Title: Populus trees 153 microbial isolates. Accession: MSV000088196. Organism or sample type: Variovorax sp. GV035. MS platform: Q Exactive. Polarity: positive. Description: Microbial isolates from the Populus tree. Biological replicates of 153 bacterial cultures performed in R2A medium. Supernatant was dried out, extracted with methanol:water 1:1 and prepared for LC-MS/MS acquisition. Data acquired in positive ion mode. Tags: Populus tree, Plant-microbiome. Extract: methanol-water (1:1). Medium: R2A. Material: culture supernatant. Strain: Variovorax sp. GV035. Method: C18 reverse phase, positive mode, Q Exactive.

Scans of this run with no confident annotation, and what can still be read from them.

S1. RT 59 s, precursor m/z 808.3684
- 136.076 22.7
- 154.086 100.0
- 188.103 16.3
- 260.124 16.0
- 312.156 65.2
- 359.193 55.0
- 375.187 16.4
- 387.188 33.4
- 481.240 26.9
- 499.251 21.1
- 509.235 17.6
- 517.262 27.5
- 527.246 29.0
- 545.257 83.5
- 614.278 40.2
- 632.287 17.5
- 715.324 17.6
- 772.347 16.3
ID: Neutral losses: 2 H2O to 772.347. By mass alone: 154.086 C8H12NO2+, 136.076 C8H10NO+. Often a marker: 136.076 (tyrosine immonium); isomers are possible.

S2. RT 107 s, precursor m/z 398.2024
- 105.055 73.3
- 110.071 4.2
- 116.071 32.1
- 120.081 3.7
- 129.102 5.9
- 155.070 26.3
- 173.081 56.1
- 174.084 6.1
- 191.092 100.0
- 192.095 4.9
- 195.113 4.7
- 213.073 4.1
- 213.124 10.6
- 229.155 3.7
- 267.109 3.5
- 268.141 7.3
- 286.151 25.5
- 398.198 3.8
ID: By mass alone: 173.081 C8H13O4+, 155.070 C8H11O3+, 129.102 C6H13N2O+, 116.071 C5H10NO2+, 105.055 C4H9O3+.

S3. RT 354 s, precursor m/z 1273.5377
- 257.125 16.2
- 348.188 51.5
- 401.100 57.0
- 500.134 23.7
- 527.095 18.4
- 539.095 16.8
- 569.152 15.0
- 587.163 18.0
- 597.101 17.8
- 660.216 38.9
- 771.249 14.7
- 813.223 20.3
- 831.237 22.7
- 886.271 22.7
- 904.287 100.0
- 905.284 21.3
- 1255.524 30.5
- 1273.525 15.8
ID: Neutral losses: H2O to 1255.524.

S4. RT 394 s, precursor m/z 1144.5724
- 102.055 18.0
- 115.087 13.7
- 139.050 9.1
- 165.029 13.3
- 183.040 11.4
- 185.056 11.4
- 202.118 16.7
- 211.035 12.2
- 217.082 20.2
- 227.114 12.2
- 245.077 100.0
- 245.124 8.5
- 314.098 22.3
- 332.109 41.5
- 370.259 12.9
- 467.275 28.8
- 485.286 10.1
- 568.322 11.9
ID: By mass alone: 139.050 C6H7N2O2+, 115.087 C5H11N2O+, 102.055 C4H8NO2+.

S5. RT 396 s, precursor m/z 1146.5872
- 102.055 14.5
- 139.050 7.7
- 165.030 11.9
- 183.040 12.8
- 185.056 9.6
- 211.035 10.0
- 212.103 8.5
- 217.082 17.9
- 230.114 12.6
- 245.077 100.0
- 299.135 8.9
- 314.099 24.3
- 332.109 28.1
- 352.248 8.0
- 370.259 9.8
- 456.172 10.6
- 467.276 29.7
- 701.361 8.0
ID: By mass alone: 139.050 C6H7N2O2+, 102.055 C4H8NO2+.

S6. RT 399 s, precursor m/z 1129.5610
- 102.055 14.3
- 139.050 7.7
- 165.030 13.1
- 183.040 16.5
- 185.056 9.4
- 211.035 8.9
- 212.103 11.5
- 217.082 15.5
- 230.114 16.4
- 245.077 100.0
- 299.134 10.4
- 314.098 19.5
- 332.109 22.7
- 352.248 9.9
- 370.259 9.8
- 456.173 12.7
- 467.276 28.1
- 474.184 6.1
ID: By mass alone: 139.050 C6H7N2O2+, 102.055 C4H8NO2+.

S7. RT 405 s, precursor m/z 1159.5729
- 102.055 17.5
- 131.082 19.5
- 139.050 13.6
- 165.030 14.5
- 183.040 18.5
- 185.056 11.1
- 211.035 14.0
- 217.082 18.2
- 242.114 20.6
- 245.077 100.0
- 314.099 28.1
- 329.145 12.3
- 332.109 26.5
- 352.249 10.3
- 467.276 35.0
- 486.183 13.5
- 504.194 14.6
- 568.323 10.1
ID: By mass alone: 139.050 C6H7N2O2+, 131.082 C5H11N2O2+, 102.055 C4H8NO2+.

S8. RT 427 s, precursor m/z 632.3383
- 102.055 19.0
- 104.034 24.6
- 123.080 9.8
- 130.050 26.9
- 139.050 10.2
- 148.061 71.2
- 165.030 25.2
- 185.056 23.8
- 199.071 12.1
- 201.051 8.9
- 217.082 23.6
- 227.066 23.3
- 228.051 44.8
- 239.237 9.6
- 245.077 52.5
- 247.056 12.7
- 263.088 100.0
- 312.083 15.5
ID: By mass alone: 148.061 C5H10NO4+, 139.050 C6H7N2O2+, 130.050 C5H8NO3+, 123.080 C8H11O+, 104.034 C3H6NO3+, 102.055 C4H8NO2+.
